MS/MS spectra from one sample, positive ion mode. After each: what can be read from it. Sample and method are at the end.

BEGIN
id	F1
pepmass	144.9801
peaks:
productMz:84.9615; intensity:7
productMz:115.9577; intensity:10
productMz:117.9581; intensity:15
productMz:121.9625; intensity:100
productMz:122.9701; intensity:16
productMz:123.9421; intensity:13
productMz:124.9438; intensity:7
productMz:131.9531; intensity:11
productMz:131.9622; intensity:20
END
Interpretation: Likely inorganic or metal-containing ion. (p = 0.80). Eluted at 9.8 min.

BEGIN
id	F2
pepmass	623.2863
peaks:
productMz:227.1545; intensity:4; assignment:C15H19N2+
productMz:333.1628; intensity:4; assignment:C26H21+
productMz:355.0537; intensity:3
productMz:389.1918; intensity:4
productMz:391.1867; intensity:3
productMz:399.1500; intensity:3; assignment:C28H19N2O+
productMz:421.2367; intensity:9
productMz:429.1303; intensity:4; assignment:C26H21O6+ loss of C10H18N4
productMz:430.2222; intensity:4; assignment:C24H32NO6+ loss of C12H7N3
productMz:431.2435; intensity:3
productMz:434.1746; intensity:4; assignment:C29H24NO3+ loss of C7H15N3O3
productMz:443.2175; intensity:3
productMz:449.1962; intensity:6
productMz:462.2096; intensity:6
productMz:475.2186; intensity:4
productMz:475.9963; intensity:4
productMz:476.2335; intensity:6; assignment:C31H30N3O2+ loss of C5H9NO4
productMz:477.2385; intensity:5
productMz:482.1621; intensity:4; assignment:C29H24NO6+ loss of C7H15N3
productMz:487.2181; intensity:4; assignment:C29H31N2O5+ loss of C7H8N2O
productMz:487.2435; intensity:5; assignment:C31H35O5+ loss of C5H4N4O
productMz:489.2263; intensity:7
productMz:503.2356; intensity:8; assignment:C33H31N2O3+ loss of C3H8N2O3
productMz:521.2548; intensity:4; assignment:C32H33N4O3+ loss of C4H6O3
productMz:531.2410; intensity:7; assignment:C33H31N4O3+ loss of C3H8O3
productMz:549.2471; intensity:8; assignment:C33H33N4O4+ loss of C3H6O2
productMz:550.2626; intensity:12
productMz:551.3387; intensity:4
productMz:559.2381; intensity:6
productMz:572.8947; intensity:5
productMz:577.2441; intensity:3; assignment:C34H33N4O5+ loss of C2H6O
productMz:578.2379; intensity:3
productMz:594.2640; intensity:5
productMz:605.2694; intensity:16; assignment:C36H37N4O5+ loss of H2O
productMz:606.2827; intensity:8
productMz:623.2891; intensity:100; assignment:C36H39N4O6+ (precursor)
END
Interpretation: Tentative composition C36H39N4O6+. Class: Tetrapyrroles and derivatives. (p = 0.57). Eluted at 9.7 min.
Structure candidates for C36H38N4O6 [M+H]+, most likely first: COC(=O)CCC1=C(C)C2=NC1=CC1=NC(=CC3=NC(=Cc4[nH]c(c(=C(C)O)c4C)=C2)C(C(C)=O)=C3C)C(C)=C1CCC(=O)OC 32%; COC(=O)CCc1c(C)c2cc3nc(cc4nc(cc5[nH]c(cc1[nH]2)c(CCC(=O)OC)c5C)C(CC=O)=C4C)C(CC=O)=C3C 5%; something else 63%

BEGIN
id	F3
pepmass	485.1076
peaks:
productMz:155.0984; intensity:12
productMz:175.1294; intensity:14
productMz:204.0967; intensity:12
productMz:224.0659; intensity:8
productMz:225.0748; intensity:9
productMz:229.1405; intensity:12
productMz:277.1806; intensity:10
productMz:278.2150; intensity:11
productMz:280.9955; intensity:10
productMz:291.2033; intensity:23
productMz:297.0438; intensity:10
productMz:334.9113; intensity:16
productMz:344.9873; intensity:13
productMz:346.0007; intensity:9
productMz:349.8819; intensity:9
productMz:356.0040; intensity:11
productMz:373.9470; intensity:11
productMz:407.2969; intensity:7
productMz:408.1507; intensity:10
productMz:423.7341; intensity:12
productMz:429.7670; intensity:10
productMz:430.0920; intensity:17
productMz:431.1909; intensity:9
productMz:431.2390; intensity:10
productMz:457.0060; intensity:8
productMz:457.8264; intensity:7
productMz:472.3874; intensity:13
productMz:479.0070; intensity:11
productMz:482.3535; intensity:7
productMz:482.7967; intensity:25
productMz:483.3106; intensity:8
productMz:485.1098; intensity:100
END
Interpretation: Tentative composition C23H21F3N2NaO3S+. This ion alone may not settle the call. Eluted at 9.3 min.

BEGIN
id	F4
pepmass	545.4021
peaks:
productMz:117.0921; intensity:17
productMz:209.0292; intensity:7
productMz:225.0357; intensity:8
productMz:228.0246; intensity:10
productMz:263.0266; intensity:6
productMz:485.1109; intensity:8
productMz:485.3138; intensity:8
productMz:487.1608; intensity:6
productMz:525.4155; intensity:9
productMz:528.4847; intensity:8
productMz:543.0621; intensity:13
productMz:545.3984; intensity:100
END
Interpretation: Composition C28H58NaO8+; not identified further. This ion alone may not settle the call. Eluted at 9.6 min.

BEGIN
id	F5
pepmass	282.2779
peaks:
productMz:83.0831; intensity:7
productMz:93.0691; intensity:3; assignment:C7H9+ loss of C11H27NO
productMz:95.0850; intensity:5; assignment:C7H11+ loss of C11H25NO
productMz:97.1000; intensity:12; assignment:C7H13+ loss of C11H23NO
productMz:111.0753; intensity:4
productMz:111.1164; intensity:8; assignment:C8H15+ loss of C10H21NO
productMz:114.0881; intensity:4
productMz:121.0991; intensity:3
productMz:123.1133; intensity:3
productMz:125.1289; intensity:3
productMz:128.1055; intensity:3; assignment:C7H14NO+ loss of C11H22
productMz:135.1210; intensity:3
productMz:139.1069; intensity:2
productMz:139.1441; intensity:4
productMz:142.1251; intensity:2
productMz:149.1295; intensity:7
productMz:151.1458; intensity:3
productMz:153.1254; intensity:4
productMz:156.1378; intensity:4; assignment:C9H18NO+ loss of C9H18
productMz:167.1388; intensity:2
productMz:167.1762; intensity:2
productMz:170.1608; intensity:2
productMz:181.2030; intensity:2
productMz:184.1688; intensity:3; assignment:C11H22NO+ loss of C7H14
productMz:191.1870; intensity:3
productMz:213.9435; intensity:2
productMz:222.9565; intensity:2
productMz:227.2128; intensity:2
productMz:240.2345; intensity:2
productMz:247.2388; intensity:8
productMz:251.8394; intensity:2
productMz:260.0758; intensity:2
productMz:265.2520; intensity:28; assignment:C18H33O+ loss of NH3
productMz:266.2553; intensity:9
productMz:273.1783; intensity:2
productMz:282.2780; intensity:100; assignment:C18H36NO+ (precursor)
END
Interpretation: Ion C18H36NO+, likely [M+H]+ of C18H35NO; structure open. (p = 0.75). Eluted at 9.4 min.

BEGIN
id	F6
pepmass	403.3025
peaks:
productMz:89.0581; intensity:5
productMz:99.0778; intensity:4
productMz:145.0272; intensity:4
productMz:161.1116; intensity:4
productMz:171.1361; intensity:100; assignment:C10H19O2+
productMz:172.1372; intensity:10
productMz:173.1460; intensity:7
productMz:237.0190; intensity:2
productMz:255.0015; intensity:4
productMz:269.2412; intensity:3
productMz:276.0952; intensity:3
productMz:329.8388; intensity:2
productMz:338.8950; intensity:5
productMz:355.2971; intensity:3
productMz:361.7125; intensity:2
productMz:378.0245; intensity:3
productMz:395.8366; intensity:4
productMz:401.2215; intensity:3
productMz:403.3015; intensity:2; assignment:C22H43O6+ (precursor)
END
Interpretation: [M+H]+ of C22H42O6; a weak lead is Triethylene glycol bis(2-ethylhexanoate), CCCCC(CC)C(=O)OCCOCCOCCOC(=O)C(CC)CCCC or something close to it. A better scan would help confirm this. (p = 0.52). Eluted at 9.8 min.
Structure candidates for C22H42O6 [M+H]+, most likely first: Triethylene glycol bis(2-ethylhexanoate), CCCCC(CC)C(=O)OCCOCCOCCOC(=O)C(CC)CCCC 12%; 2-[2-[2-(2-ethylhexanoyloxy)ethoxy]ethoxy]ethyl octanoate, CCCCCCCC(=O)OCCOCCOCCOC(=O)C(CC)CCCC 3%; something else 85%

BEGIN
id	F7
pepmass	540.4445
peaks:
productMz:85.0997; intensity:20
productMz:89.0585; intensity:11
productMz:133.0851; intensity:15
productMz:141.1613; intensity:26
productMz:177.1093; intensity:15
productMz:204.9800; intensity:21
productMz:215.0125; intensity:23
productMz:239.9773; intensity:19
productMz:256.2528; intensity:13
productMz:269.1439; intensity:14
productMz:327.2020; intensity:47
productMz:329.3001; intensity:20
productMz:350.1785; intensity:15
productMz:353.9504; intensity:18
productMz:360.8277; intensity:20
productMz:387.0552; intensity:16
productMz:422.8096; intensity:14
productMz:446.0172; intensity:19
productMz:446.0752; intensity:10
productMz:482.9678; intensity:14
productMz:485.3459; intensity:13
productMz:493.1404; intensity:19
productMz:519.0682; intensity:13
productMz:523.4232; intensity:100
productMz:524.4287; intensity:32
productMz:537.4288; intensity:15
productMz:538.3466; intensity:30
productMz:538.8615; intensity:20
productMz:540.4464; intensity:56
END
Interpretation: Tentative composition C28H62NO8+. This ion alone may not settle the call. Eluted at 9.6 min.

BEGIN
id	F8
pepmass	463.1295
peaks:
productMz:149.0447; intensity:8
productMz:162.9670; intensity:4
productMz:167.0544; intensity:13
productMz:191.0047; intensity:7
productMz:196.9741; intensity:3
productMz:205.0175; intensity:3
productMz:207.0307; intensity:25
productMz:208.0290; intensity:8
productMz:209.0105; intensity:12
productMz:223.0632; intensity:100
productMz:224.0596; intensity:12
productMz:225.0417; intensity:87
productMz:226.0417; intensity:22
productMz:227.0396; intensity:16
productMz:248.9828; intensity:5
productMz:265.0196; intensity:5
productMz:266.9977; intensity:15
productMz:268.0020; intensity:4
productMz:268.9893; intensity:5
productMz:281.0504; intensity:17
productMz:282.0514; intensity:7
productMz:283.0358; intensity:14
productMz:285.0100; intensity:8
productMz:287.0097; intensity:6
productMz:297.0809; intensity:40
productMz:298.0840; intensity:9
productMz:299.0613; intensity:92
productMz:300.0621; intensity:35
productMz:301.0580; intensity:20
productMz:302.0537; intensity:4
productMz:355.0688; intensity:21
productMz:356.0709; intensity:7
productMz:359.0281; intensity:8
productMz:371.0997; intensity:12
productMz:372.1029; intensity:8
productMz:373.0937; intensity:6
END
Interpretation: No formula scored well. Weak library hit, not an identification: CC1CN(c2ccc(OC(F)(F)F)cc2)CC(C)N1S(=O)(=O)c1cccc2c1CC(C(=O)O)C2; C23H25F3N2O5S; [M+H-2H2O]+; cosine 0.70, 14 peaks. Eluted at 9.2 min.

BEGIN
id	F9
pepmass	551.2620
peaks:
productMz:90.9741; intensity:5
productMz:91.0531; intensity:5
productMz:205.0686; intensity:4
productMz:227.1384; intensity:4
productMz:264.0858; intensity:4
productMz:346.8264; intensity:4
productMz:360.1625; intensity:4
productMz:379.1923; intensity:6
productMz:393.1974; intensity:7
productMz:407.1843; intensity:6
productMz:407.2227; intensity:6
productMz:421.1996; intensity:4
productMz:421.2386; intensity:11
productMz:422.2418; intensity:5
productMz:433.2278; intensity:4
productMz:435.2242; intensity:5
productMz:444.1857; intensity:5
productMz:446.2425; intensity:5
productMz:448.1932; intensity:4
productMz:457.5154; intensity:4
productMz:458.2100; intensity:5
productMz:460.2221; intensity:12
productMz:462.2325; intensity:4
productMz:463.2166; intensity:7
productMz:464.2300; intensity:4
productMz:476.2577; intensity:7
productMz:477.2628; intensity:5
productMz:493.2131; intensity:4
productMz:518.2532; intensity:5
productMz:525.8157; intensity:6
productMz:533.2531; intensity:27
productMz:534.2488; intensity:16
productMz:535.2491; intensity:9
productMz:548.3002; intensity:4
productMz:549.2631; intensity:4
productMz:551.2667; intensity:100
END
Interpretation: Neutral losses: H2O to 533.2531, C2H2O3 to 477.2628. No formula scored well. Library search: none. Eluted at 9.5 min.

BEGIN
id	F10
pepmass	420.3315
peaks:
productMz:99.1234; intensity:9
productMz:131.0855; intensity:9; assignment:C10H11+
productMz:171.1361; intensity:100; assignment:C10H19O2+
productMz:171.1625; intensity:12
productMz:172.1269; intensity:10
productMz:172.1484; intensity:23
productMz:286.8813; intensity:8
productMz:306.1509; intensity:7
productMz:331.1000; intensity:6
productMz:334.9878; intensity:9
productMz:403.2990; intensity:6
END
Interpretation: Tentatively Triethylene glycol bis(2-ethylhexanoate), CCCCC(CC)C(=O)OCCOCCOCCOC(=O)C(CC)CCCC (C22H42O6, [M+NH4]+). (p = 0.69). Eluted at 9.8 min.
Structure candidates for C22H42O6 [M+NH4]+, most likely first: Triethylene glycol bis(2-ethylhexanoate), CCCCC(CC)C(=O)OCCOCCOCCOC(=O)C(CC)CCCC 69%; something else 31%

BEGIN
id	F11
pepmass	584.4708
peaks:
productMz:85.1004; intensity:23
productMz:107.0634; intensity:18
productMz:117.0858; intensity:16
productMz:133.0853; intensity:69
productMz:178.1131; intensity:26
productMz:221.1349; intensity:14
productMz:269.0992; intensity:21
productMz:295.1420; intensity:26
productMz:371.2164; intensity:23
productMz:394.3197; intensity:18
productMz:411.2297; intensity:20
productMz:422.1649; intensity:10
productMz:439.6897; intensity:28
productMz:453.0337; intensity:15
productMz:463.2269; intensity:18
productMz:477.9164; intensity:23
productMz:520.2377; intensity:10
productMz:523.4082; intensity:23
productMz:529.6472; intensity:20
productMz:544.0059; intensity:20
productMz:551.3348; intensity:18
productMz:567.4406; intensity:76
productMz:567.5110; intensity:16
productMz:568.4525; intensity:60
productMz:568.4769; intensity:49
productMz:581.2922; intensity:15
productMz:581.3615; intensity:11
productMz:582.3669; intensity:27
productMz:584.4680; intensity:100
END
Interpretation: Tentative composition C30H66NO9+. A better scan would help confirm this. Eluted at 9.6 min.

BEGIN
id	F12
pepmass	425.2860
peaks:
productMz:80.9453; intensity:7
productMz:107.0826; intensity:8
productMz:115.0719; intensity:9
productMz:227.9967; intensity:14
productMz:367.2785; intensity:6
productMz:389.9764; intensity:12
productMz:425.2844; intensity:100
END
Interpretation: Tentative composition C22H42NaO6+. This ion alone may not settle the call. Eluted at 9.9 min.

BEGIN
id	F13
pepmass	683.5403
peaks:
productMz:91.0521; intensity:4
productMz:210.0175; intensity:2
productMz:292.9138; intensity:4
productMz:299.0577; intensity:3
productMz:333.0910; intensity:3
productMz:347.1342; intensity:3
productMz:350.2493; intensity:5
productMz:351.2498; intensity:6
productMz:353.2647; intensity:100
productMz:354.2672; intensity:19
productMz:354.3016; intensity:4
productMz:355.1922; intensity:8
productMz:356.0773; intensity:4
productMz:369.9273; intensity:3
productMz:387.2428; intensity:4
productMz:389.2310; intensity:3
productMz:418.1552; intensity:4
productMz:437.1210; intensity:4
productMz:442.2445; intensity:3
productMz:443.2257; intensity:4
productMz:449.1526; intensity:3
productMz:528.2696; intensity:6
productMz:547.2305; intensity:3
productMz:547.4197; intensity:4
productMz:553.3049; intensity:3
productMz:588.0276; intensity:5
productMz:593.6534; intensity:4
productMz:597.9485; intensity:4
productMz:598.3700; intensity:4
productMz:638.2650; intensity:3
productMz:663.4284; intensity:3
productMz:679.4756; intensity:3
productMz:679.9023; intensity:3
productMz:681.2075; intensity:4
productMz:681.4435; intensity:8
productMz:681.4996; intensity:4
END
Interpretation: Composition C38H76NaO8+; not identified further. A better scan would help confirm this. (p = 0.91). Eluted at 9.4 min.

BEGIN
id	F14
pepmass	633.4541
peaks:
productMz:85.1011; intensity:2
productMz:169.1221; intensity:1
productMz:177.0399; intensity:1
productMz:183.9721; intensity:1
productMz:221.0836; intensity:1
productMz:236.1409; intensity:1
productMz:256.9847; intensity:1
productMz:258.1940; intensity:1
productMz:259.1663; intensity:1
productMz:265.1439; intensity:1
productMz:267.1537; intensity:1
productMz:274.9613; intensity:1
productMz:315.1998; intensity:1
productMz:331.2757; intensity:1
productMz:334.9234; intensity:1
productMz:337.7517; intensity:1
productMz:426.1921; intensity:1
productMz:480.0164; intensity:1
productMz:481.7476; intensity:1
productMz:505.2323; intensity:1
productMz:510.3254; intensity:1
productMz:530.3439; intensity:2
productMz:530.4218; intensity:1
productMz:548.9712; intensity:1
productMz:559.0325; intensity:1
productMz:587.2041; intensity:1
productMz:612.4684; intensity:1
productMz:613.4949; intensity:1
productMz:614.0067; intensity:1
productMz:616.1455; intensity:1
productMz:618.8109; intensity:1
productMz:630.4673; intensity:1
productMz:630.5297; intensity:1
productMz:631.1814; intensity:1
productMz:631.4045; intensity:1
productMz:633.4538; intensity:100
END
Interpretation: Tentative composition C32H66NaO10+. This ion alone may not settle the call. Eluted at 9.5 min.

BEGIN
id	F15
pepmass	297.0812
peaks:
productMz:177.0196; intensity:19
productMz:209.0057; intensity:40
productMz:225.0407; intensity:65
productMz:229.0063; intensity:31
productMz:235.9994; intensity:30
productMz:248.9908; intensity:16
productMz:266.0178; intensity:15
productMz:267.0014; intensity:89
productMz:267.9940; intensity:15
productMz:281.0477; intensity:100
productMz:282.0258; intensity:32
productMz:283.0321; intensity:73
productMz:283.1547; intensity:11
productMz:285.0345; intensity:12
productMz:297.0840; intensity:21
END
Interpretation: Likely siloxane background ion. A better scan would help confirm this. (p = 0.93). Eluted at 9.2 min.

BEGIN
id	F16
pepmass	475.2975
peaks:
productMz:129.0857; intensity:7
productMz:148.9525; intensity:8
productMz:161.1277; intensity:8
productMz:175.0218; intensity:11
productMz:176.0126; intensity:6
productMz:203.1488; intensity:9
productMz:223.1456; intensity:7
productMz:251.0458; intensity:44; assignment:C12H12O4P+
productMz:252.0503; intensity:8
productMz:261.2616; intensity:7
productMz:307.1089; intensity:59; assignment:C16H20O4P+ loss of C12H24
productMz:308.1118; intensity:13
productMz:310.1175; intensity:5
productMz:341.9110; intensity:5
productMz:362.1022; intensity:5
productMz:363.1718; intensity:89; assignment:C20H28O4P+ loss of C8H16
productMz:364.1837; intensity:7
productMz:380.1850; intensity:5
productMz:395.1107; intensity:9
productMz:414.7373; intensity:9
productMz:416.3559; intensity:10
productMz:419.2374; intensity:100
productMz:420.2439; intensity:25
productMz:421.2305; intensity:10
productMz:421.2745; intensity:5
productMz:422.2528; intensity:7
productMz:422.2866; intensity:9
productMz:438.2986; intensity:7
productMz:438.7846; intensity:9
productMz:445.3381; intensity:5
productMz:447.0658; intensity:6
productMz:460.2947; intensity:7
productMz:472.3248; intensity:7
productMz:473.2945; intensity:6
productMz:473.3558; intensity:5
productMz:475.2971; intensity:34
END
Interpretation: Tentative composition C28H44O4P+. (p = 0.59). Eluted at 9.4 min.
Structure candidates for C28H43O4P [M+H]+, most likely first: CC(C)(C)CC(C)(C)c1ccc(OP(=O)(O)Oc2ccc(C(C)(C)CC(C)(C)C)cc2)cc1 8%; bis(2,4-ditert-butylphenyl) hydrogen phosphate, CC(C)(C)c1ccc(OP(=O)(O)Oc2ccc(C(C)(C)C)cc2C(C)(C)C)c(C(C)(C)C)c1 4%; something else 88%

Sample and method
Acquired on: maXis 4G
Study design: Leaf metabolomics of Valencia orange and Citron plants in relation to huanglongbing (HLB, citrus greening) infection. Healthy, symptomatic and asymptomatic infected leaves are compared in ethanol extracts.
Run type: blank
Title: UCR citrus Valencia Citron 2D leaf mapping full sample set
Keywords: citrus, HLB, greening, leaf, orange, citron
